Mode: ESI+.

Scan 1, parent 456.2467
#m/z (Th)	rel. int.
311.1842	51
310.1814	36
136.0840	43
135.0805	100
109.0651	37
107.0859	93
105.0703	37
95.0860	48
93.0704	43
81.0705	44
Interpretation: By mass alone: 135.0805 C9H11O+, 109.0651 C7H9O+, 107.0859 C8H11+, 105.0703 C8H9+, 95.0860 C7H11+, 93.0704 C7H9+. No formula scored well. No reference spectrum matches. Eluted at 10.2 min.

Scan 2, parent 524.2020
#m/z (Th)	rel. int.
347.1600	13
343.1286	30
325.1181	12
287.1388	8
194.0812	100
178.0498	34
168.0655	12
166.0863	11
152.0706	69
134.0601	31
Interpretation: By mass alone: 168.0655 C8H10NO3+, 152.0706 C8H10NO2+. Ranked ion formulas (unconfirmed): C27H30N3O8+ 0.26. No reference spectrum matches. Eluted at 10.1 min.

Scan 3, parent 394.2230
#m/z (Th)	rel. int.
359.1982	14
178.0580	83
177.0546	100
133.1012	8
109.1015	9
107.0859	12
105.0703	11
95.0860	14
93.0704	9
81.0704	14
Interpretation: By mass alone: 133.1012 C10H13+, 109.1015 C8H13+, 107.0859 C8H11+, 105.0703 C8H9+, 95.0860 C7H11+, 93.0704 C7H9+, 81.0704 C6H9+. No formula scored well. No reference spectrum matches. Eluted at 10.3 min.

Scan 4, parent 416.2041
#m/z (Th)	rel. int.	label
416.2027	100	C21H31NNaO6+ precursor
398.1935	5	C21H29NNaO5+ (H2O lost)
356.1429	18
217.0472	7	C10H10NaO4+
215.0639	4
214.0603	4	C11H11NaO3+•
199.0694	4
199.0368	3	C10H8NaO3+
198.0661	3	C11H11NaO2+•
196.1673	19	C10H23NNaO+
Interpretation: C21H31NNaO6+; most likely C21H31NO6 as [M+Na]+. No structure assigned. Eluted at 10.3 min.

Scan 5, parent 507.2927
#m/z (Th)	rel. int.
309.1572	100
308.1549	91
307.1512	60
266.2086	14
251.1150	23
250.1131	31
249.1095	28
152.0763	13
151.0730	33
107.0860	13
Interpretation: The ion is C26H44NaO8+. A better scan would help confirm this. Eluted at 10.2 min.

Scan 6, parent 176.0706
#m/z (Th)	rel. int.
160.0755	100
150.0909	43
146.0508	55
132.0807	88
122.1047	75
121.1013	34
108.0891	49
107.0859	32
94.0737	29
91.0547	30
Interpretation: Tentative composition C10H10NO2+. Eluted at 10.0 min.

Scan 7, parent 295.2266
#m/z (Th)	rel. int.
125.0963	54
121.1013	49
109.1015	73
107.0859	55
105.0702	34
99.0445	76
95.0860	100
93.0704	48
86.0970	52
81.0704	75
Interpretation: By mass alone: 125.0963 C8H13O+, 121.1013 C9H13+, 109.1015 C8H13+, 107.0859 C8H11+, 105.0702 C8H9+, 99.0445 C5H7O2+, 95.0860 C7H11+, 93.0704 C7H9+, 86.0970 C5H12N+, 81.0704 C6H9+. No formula scored well. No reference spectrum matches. Eluted at 10.2 min.

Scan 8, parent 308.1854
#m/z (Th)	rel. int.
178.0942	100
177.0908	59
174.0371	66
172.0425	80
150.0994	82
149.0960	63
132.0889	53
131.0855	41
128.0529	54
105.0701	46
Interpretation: The ion is C17H26NO4+. Much of the strong signal is not assigned to this ion. Eluted at 10.2 min.

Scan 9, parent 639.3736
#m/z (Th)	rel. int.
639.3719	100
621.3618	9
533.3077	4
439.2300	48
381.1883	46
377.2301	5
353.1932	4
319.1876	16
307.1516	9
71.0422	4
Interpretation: No formula scored well. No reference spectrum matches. Eluted at 10.2 min.

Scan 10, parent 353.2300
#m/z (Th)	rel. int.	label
353.2291	100	C18H34NaO5+ precursor
335.2185	22
307.1545	13
267.1125	12
226.0975	13
208.0868	9
107.0859	8	C8H11+
95.0860	10	C7H11+
95.0496	9	C6H7O+
81.0704	8	C6H9+
Interpretation: Tentative composition C18H34NaO5+. This spectrum alone may not be enough to confirm it. Eluted at 10.2 min.

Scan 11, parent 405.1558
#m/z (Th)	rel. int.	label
228.1017	10	C14H14NO2+
189.0653	10	C10H9N2O2+
144.0808	100	C10H10N+
119.0857	9	C9H11+
107.0859	12	C8H11+
105.0702	10	C8H9+
95.0859	12	C7H11+
93.0704	9	C7H9+
85.0653	10	C5H9O+
81.0705	11	C6H9+
Interpretation: C22H21N4O4+; most likely C22H20N4O4 as [M+H]+. No structure assigned. Likely class: Carboxylic acids and derivatives. A better scan would help confirm this. Eluted at 10.1 min.
Possible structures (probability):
Thaxtomin B, CN1C(=O)C(O)(Cc2ccccc2)N(C)C(=O)C1Cc1c[nH]c2cccc([N+](=O)[O-])c12 as [M+H-H2O]+, p=0.09
CN1C(=O)C(Cc2c[nH]c3cccc([N+](=O)[O-])c23)N(C)C(=O)C1=Cc1ccccc1 as [M+H]+ (in silico), p=0.08
other, p=0.83

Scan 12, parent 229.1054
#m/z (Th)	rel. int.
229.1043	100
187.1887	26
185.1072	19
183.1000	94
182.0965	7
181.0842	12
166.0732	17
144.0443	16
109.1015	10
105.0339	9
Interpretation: Mass differences fit CH2O2 to 183.1000. By mass alone: 109.1015 C8H13+. No formula scored well. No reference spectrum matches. Eluted at 10.2 min.

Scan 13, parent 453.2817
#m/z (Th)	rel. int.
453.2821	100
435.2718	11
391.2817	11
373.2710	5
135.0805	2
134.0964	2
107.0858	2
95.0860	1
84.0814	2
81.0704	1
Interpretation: Mass differences fit H2O to 435.2718. By mass alone: 135.0805 C9H11O+, 134.0964 C9H12N+, 107.0858 C8H11+, 95.0860 C7H11+, 84.0814 C5H10N+, 81.0704 C6H9+. Commonly read as 84.0814 (lysine or pipecolate immonium), though other structures fit. No formula scored well. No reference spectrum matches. Eluted at 10.3 min.

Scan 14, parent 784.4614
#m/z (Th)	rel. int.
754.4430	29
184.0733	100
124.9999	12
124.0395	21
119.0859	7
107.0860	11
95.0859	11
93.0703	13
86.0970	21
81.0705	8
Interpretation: By mass alone: 124.0395 C6H6NO2+, 119.0859 C9H11+, 107.0860 C8H11+, 95.0859 C7H11+, 93.0703 C7H9+, 86.0970 C5H12N+. No formula scored well. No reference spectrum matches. Eluted at 10.3 min.

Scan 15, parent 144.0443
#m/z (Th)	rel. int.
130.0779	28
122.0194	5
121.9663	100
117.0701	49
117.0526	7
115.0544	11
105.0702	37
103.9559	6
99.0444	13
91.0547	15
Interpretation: Tentative composition C9H6NO+. This spectrum alone may not be enough to confirm it. Much of the strong signal is not assigned to this ion. Eluted at 10.0 min.

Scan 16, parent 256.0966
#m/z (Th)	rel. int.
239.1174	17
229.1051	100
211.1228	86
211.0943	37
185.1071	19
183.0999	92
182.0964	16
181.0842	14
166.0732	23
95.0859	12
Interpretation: Tentative composition C15H14NO3+. This spectrum alone may not be enough to confirm it. Much of the strong signal is not assigned to this ion. Eluted at 10.2 min.

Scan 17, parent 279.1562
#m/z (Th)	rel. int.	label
261.1497	19
219.0569	100
197.0808	38
169.0860	26	C9H13O3+
119.0857	21	C9H11+
109.1015	26	C8H13+
107.0858	24	C8H11+
95.0860	24	C7H11+
93.0703	22	C7H9+
81.0704	26	C6H9+
Interpretation: C14H24NaO4+; most likely C14H24O4 as [M+Na]+. No structure assigned. Eluted at 10.0 min.

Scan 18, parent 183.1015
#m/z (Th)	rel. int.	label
183.1019	100	C10H15O3+ precursor
151.0388	6
137.0961	7	C9H13O+ (CH2O2 lost)
131.9743	11
123.0806	11	C8H11O+ (C2H4O2 lost)
119.0857	8	C9H11+ (CH2O2 + H2O lost)
113.9639	16
109.1015	10	C8H13+ (C2H2O3 lost)
95.0860	11	C7H11+ (C3H4O3 lost)
81.0704	10	C6H9+
Interpretation: C10H15O3+; most likely C10H14O3 as [M+H]+. No structure assigned. Eluted at 10.0 min.
Possible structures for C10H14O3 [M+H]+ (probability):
Furfuryl pentanoate, CCCCC(=O)OCc1ccco1, p=0.14
other, p=0.86

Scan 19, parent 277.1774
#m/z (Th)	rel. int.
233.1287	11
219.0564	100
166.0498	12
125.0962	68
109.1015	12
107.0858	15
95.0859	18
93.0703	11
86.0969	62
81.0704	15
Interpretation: By mass alone: 125.0962 C8H13O+, 109.1015 C8H13+, 107.0858 C8H11+, 95.0859 C7H11+, 93.0703 C7H9+, 86.0969 C5H12N+, 81.0704 C6H9+. Commonly read as 86.0969 (leucine or isoleucine immonium), though other structures fit. No formula scored well. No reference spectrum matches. Eluted at 10.2 min.

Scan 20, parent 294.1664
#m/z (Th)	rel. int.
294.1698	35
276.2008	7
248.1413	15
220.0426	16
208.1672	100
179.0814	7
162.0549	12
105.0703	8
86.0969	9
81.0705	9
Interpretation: Mass differences fit C3H2O3 to 208.1672. By mass alone: 86.0969 C5H12N+. No formula scored well. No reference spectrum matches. Eluted at 10.2 min.

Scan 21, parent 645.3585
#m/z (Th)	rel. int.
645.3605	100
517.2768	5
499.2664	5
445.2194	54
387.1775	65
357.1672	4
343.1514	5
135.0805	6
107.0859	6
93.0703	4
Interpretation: By mass alone: 135.0805 C9H11O+, 107.0859 C8H11+, 93.0703 C7H9+. No formula scored well. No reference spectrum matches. Eluted at 10.4 min.

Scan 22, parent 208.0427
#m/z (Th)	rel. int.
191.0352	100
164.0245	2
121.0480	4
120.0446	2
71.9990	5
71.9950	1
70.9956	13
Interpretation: Tentative composition C10H10NO2S+. Much of the strong signal is not assigned to this ion. Eluted at 10.1 min.

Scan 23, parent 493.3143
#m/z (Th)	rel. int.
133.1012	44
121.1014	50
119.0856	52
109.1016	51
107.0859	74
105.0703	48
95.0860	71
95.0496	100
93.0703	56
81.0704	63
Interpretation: By mass alone: 133.1012 C10H13+, 121.1014 C9H13+, 119.0856 C9H11+, 109.1016 C8H13+, 107.0859 C8H11+, 105.0703 C8H9+, 95.0860 C7H11+, 95.0496 C6H7O+, 93.0703 C7H9+, 81.0704 C6H9+. No formula scored well. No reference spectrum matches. Eluted at 10.3 min.

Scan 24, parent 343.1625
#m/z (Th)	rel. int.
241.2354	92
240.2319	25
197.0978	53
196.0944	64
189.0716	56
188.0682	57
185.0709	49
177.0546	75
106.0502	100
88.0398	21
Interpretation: By mass alone: 106.0502 C3H8NO3+, 88.0398 C3H6NO2+. No formula scored well. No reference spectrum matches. Eluted at 10.4 min.

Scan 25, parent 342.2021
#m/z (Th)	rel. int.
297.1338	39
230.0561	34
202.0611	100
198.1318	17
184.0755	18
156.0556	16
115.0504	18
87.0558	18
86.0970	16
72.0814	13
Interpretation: Tentative composition C16H28N3O5+. This spectrum alone may not be enough to confirm it. Eluted at 10.2 min.

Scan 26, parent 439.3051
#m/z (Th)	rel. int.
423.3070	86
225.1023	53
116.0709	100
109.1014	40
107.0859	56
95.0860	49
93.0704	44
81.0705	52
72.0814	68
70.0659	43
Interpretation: By mass alone: 116.0709 C5H10NO2+, 109.1014 C8H13+, 107.0859 C8H11+, 95.0860 C7H11+, 93.0704 C7H9+. No formula scored well. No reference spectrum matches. Eluted at 10.1 min.

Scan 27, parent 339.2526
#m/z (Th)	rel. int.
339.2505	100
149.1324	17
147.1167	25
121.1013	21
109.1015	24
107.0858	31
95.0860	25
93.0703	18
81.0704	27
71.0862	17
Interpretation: By mass alone: 149.1324 C11H17+, 147.1167 C11H15+, 121.1013 C9H13+, 109.1015 C8H13+, 107.0858 C8H11+, 95.0860 C7H11+, 93.0703 C7H9+, 81.0704 C6H9+. No formula scored well. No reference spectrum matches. Eluted at 10.1 min.

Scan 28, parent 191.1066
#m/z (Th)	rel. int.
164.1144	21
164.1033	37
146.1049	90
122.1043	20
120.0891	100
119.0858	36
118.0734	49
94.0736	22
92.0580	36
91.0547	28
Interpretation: Tentative composition C12H15O2+. Much of the strong signal is not assigned to this ion. Eluted at 10.3 min.

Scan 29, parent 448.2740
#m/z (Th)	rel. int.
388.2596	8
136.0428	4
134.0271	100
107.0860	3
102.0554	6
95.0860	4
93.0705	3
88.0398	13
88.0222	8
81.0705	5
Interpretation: By mass alone: 102.0554 C4H8NO2+, 88.0398 C3H6NO2+. Ranked ion formulas (unconfirmed): C22H42NO6S+ 0.14. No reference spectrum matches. Eluted at 10.1 min.

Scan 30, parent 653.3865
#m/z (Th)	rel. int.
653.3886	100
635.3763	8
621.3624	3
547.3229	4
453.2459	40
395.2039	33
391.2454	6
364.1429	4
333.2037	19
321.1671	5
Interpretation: Mass differences fit H2O to 635.3763. No formula scored well. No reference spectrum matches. Eluted at 10.4 min.

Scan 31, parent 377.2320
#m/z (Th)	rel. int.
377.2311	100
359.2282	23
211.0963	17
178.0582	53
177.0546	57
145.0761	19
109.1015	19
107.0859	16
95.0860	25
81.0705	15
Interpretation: By mass alone: 145.0761 C9H9N2+, 109.1015 C8H13+, 107.0859 C8H11+, 95.0860 C7H11+, 81.0705 C6H9+. No formula scored well. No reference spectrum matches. Eluted at 10.2 min.

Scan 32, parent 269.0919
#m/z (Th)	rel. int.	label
269.0918	62	C15H13N2O3+ precursor
251.0813	54	C15H11N2O2+ (H2O lost)
223.0864	100	C14H11N2O+ (CH2O2 lost)
213.0659	4
206.0837	2
185.0709	26	C11H9N2O+ (C4H4O2 lost)
169.0758	2
167.0600	3
86.0969	2
Interpretation: [M+H]+ of C15H12N2O3; best candidate, uncertain: 4-oxo-4-(9H-pyrido[3,4-b]indol-1-yl)butanoic acid, O=C(O)CCC(=O)c1nccc2c1[nH]c1ccccc12. Eluted at 10.2 min.
Possible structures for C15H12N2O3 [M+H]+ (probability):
4-oxo-4-(9H-pyrido[3,4-b]indol-1-yl)butanoic acid, O=C(O)CCC(=O)c1nccc2c1[nH]c1ccccc12, p=0.54
other, p=0.46

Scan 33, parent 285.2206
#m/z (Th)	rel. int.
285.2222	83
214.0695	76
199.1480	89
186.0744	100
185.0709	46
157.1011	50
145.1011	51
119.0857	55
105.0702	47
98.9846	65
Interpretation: By mass alone: 157.1011 C12H13+, 145.1011 C11H13+, 119.0857 C9H11+, 105.0702 C8H9+. No formula scored well. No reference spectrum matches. Eluted at 10.0 min.

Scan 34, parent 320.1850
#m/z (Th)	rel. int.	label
302.1748	31	C18H24NO3+ (H2O lost)
191.1066	100	C12H15O2+
163.1116	84	C11H15O+
145.1011	61	C11H13+
121.1013	14	C9H13+
119.0857	67	C9H11+
117.0701	18	C9H9+
93.0703	12	C7H9+
91.0547	18	C7H7+
84.0813	80	C5H10N+
Interpretation: Tentatively Coronatine, CCC1C=C(C(=O)NC2(C(=O)O)CC2CC)C2CCC(=O)C2C1 or a related isomer (C18H25NO4, [M+H]+). Eluted at 10.0 min.
Possible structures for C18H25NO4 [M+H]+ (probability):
Coronatine, CCC1C=C(C(=O)NC2(C(=O)O)CC2CC)C2CCC(=O)C2C1, p=0.34
CCC1C=C(C(=O)N2C(=O)OCC2C(C)C)C2CCC(=O)C2C1, p=0.05
other, p=0.61

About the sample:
Species: Streptomyces scabiei
Instrument: Q Exactive
Sample metadata: genotype: wild type; extract: ethyl acetate; strain: 87.22; medium: modified MYM agar
Dataset: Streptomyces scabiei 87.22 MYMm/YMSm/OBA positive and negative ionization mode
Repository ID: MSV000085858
